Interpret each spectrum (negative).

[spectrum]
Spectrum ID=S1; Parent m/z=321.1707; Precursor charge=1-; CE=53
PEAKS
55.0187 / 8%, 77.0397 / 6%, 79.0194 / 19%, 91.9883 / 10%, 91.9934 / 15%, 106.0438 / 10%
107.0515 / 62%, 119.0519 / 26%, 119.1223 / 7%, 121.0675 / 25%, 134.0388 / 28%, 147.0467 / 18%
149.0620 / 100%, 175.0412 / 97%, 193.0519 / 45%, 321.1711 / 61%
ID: Best ion formula, uncertain: C18H25O5-. Retention time: 45 s.

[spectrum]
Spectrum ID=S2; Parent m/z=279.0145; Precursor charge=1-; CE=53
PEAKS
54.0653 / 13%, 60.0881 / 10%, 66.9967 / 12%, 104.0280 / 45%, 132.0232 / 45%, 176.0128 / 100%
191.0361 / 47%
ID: Best ion formula, uncertain: C12H7O8-. Retention time: 140 s.

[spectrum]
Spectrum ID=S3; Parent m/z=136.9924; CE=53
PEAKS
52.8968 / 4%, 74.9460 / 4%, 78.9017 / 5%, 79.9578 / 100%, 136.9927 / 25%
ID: Likely inorganic or metal-containing ion. Retention time: 195 s.

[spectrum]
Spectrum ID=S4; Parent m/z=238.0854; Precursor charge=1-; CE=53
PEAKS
91.9911 / 28% C2H3ClNO-, 94.0307 / 14% C5H4NO-, 130.0889 / 13%, 158.1180 / 11% C8H16NO2-, 202.1090 / 100% C9H16NO4-
ID: Best ion formula, uncertain: C9H17ClNO4-. Another ion of the same compound would help confirm this. Retention time: 85 s.

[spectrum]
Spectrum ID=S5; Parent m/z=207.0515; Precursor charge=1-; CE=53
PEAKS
71.0142 / 50% C3H3O2-, 72.9932 / 100% C2HO3-, 73.0298 / 77% C3H5O2-, 91.9922 / 57%, 134.0954 / 60%, 188.9347 / 58%
ID: Best ion formula, uncertain: C7H11O7-. Retention time: 290 s.

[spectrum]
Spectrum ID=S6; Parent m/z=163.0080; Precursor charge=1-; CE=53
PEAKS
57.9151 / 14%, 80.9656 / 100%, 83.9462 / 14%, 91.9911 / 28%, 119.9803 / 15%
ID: Likely inorganic or metal-containing ion. Retention time: 270 s.

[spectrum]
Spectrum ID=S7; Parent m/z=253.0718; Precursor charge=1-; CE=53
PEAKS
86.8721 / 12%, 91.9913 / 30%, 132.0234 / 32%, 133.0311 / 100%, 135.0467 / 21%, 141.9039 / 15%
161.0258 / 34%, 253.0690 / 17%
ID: Best ion formula, uncertain: C12H13O6-. Much of the strong signal is not assigned to this ion. Retention time: 154 s.

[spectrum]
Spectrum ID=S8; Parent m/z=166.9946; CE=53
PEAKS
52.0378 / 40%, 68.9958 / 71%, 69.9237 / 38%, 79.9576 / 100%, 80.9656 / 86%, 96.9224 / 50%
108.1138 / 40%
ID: Likely inorganic or metal-containing ion. Retention time: 365 s.

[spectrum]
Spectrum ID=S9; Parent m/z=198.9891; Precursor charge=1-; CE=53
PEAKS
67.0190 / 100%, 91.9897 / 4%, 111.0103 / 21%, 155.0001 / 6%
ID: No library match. Ranked ion formulas (unconfirmed): C8H7O2S2- (score 0.55, explains 54%). Top candidate: [M-H]- of C8H8O2S2. If C8H7O2S2-: fragment formulas: 155.0001 C7H7S2-, 67.0190 C4H3O-. Retention time: 88 s.

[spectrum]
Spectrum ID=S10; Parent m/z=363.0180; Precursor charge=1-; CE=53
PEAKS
78.0549 / 29%, 91.9907 / 79%, 97.9206 / 38%, 105.1222 / 29%, 146.0958 / 35%, 188.7839 / 31%
211.0405 / 39% C13H7O3-, 257.7483 / 33%, 268.0371 / 100% C15H8O5-•
ID: Ion C16H11O8S-, likely [M-H]- of C16H12O8S; structure open. This scan alone may not settle the call. Retention time: 103 s.

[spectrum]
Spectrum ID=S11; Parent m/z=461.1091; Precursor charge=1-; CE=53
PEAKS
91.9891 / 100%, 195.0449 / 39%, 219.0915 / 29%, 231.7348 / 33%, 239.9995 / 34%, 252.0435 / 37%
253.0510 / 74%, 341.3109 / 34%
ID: Ion formula C22H21O11-; adduct and structure open. Retention time: 326 s.

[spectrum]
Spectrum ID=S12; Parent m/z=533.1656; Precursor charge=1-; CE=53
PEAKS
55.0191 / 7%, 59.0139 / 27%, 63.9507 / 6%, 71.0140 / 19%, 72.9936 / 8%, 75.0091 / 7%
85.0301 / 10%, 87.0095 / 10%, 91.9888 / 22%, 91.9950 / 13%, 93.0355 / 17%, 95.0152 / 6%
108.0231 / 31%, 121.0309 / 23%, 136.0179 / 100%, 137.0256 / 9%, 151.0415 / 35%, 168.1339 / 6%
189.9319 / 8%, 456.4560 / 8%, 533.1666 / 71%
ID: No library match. Formula: undetermined. By mass alone: 75.0091 C2H3O3-, 72.9936 C2HO3-, 71.0140 C3H3O2-, 59.0139 C2H3O2-, 55.0191 C3H3O-. Retention time: 280 s.

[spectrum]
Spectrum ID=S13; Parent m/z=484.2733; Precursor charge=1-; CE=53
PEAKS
79.9578 / 100%, 80.9659 / 21% HO3S-, 91.9908 / 21%, 106.9821 / 14%, 122.8678 / 9%, 124.0086 / 7%
480.7592 / 10%, 484.2740 / 77% C25H42NO6S- (precursor)
ID: Likely CC(CC(=O)NCCS(=O)(=O)O)C1CCC2C3C(O)CC4CC(O)CCC4(C)C3CCC12C or a close isomer (C25H43NO6S, [M-H]-). Retention time: 274 s.
Chance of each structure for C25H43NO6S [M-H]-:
- CC(CC(=O)NCCS(=O)(=O)O)C1CCC2C3C(O)CC4CC(O)CCC4(C)C3CCC12C, p=8%
- CC12CCC(O)CC1CCC1C2CC(O)C2(C)C(CCCC(=O)NCCS(=O)(=O)O)CCC12, p=7%
- CC(CC(=O)NCCS(=O)(=O)O)C1CCC2C1C(C)CC1C2C(O)CC2CC(O)CCC21C, p=4%
- CC12CCCCC1CC(O)C1C2CC(O)C2(C)C(CCCC(=O)NCCS(=O)(=O)O)CCC12, p=3%
- none of these, p=78%

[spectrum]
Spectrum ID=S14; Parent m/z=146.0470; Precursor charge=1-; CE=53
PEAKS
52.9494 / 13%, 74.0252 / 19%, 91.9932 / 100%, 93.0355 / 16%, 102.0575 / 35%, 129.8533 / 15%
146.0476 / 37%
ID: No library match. Formula: undetermined. Precursor loses CO2 to 102.0575. By mass alone: 74.0252 C2H4NO2-. Commonly read as 74.0252 (glycinate), though other structures fit. Retention time: 140 s.

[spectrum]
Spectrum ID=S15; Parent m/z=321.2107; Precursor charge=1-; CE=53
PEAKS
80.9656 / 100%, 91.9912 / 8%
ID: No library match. Ranked ion formulas (unconfirmed): C16H33O4S- (score 0.81, explains 53%). Top candidate: [M-H]- of C16H34O4S. Retention time: 62 s.

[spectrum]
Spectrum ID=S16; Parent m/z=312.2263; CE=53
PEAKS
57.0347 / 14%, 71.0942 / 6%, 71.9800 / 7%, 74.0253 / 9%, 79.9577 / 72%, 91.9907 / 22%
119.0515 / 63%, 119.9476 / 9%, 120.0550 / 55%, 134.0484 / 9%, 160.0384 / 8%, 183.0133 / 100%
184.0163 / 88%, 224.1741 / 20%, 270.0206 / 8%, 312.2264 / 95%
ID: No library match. Formula: undetermined. By mass alone: 74.0253 C2H4NO2-, 57.0347 C3H5O-. Retention time: 58 s.

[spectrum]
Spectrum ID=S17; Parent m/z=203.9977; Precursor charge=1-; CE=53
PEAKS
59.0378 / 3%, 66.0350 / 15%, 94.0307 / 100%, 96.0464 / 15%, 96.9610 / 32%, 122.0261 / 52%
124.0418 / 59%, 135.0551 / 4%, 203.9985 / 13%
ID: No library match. Formula: undetermined. Precursor loses SO3 to 124.0418. By mass alone: 66.0350 C4H4N-. Retention time: 137 s.

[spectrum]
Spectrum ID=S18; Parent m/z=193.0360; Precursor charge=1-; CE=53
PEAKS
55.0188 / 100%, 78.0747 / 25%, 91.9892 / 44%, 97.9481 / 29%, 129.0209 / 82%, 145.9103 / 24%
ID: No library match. Formula: undetermined. Precursor loses CH2O2 + H2O to 129.0209. By mass alone: 55.0188 C3H3O-. Retention time: 179 s.

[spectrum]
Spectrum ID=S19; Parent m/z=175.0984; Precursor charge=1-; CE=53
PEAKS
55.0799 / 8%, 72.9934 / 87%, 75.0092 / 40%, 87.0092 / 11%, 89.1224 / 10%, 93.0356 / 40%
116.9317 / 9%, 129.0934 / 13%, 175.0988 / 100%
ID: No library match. Formula: undetermined. Precursor loses CH2O2 to 129.0934. By mass alone: 87.0092 C3H3O3-, 75.0092 C2H3O3-, 72.9934 C2HO3-. Retention time: 88 s.

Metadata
Sample origin: Mus musculus
Acquired on: Thermo Q Exactive Orbitrap
Study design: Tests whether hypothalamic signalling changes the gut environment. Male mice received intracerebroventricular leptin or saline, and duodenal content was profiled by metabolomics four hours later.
Time: 4 h after injection
Material: duodenum intestinal content
Treatment: vehicle (saline)
This injection: sample source: Intestinal content; treatment group: Vehicle
Dataset: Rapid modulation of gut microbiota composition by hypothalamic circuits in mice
